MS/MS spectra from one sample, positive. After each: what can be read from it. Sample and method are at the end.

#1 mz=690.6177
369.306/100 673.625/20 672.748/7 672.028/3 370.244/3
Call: Ion formula probably C47H80NO2+. This scan alone may not settle the call. Retention 4298 s.

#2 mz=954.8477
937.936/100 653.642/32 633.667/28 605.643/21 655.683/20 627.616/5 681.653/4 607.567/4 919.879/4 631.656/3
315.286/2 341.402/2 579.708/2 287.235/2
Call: Ion formula probably C61H112NO6+. Retention 4300 s.

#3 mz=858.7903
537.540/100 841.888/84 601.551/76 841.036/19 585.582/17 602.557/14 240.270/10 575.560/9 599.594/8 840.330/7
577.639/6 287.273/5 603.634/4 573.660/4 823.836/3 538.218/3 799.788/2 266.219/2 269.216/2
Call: Ion formula probably C55H104NO5+. Retention 4288 s.

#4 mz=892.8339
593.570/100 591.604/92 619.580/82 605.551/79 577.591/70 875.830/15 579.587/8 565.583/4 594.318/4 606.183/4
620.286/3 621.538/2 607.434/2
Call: Ion formula probably C56H110NO6+. Retention 4317 s.

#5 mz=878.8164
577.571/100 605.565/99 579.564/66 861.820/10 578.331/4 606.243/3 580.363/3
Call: Ion formula C55H108NO6+; adduct and structure open. This scan alone may not settle the call. Retention 4308 s.

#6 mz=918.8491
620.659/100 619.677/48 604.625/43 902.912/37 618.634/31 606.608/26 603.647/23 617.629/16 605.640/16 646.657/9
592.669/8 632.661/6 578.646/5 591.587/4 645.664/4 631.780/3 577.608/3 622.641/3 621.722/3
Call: Ion formula probably C58H112NO6+. This scan alone may not settle the call. Retention 4321 s.

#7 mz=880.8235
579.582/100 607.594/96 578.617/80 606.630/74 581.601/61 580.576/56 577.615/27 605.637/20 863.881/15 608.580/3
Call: Ion formula probably C55H108NO6+. The selected precursor is its M+2 isotope peak. Retention 4312 s.

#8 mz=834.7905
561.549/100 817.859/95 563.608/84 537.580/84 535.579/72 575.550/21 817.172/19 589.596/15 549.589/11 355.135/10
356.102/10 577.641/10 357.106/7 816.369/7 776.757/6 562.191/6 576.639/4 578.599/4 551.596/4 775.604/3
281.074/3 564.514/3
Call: Ion formula probably C53H104NO5+. Retention 4294 s.

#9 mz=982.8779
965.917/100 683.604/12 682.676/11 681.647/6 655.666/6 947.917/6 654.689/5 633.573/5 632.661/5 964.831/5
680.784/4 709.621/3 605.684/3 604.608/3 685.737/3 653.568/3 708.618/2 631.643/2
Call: Ion formula probably C63H116NO6+. Some main peaks are unassigned, so the spectrum may be mixed. Retention 4291 s.

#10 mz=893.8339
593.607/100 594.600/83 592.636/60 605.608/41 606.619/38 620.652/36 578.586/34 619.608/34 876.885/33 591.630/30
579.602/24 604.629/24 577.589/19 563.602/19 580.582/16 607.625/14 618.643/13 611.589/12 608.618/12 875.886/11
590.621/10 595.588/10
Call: Ion formula probably C56H110NO6+. The selected precursor is its M+1 isotope peak. Retention 4289 s.

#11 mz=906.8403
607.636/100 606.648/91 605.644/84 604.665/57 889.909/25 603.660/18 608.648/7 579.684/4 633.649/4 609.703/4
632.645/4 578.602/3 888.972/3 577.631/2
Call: Ion formula probably C57H110NO6+. The selected precursor is its M+2 isotope peak. Retention 4312 s.

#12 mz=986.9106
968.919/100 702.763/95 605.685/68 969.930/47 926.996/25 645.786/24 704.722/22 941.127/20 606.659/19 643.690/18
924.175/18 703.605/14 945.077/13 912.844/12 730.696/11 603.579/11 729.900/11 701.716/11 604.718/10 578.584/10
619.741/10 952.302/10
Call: Ion formula probably C63H120NO6+. Retention 4301 s.

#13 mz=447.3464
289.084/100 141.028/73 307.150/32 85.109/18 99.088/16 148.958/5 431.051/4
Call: Ion formula probably C28H47O4+. This scan alone may not settle the call. Some main peaks are unassigned, so the spectrum may be mixed. Retention 4287 s.

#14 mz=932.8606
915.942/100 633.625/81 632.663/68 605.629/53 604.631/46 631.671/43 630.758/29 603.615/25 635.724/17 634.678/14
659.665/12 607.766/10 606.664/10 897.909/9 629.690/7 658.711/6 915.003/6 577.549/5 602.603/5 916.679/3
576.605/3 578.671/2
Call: Ion formula probably C59H114NO6+. This scan alone may not settle the call. Retention 4312 s.

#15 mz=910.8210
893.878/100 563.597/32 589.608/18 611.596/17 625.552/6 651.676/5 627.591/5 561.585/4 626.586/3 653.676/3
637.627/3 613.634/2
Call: Ion formula probably C59H108NO5+. Another ion of the same compound would help confirm this. Retention 4288 s.

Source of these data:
Source: Mus musculus
MS platform: LTQ Orbitrap Velos Pro
Run details: material: lung; treatment: mock inoculation (PBS); time: 7 days; method: lipidomics LC-MS/MS positive mode, LTQ Orbitrap Velos Pro
Study: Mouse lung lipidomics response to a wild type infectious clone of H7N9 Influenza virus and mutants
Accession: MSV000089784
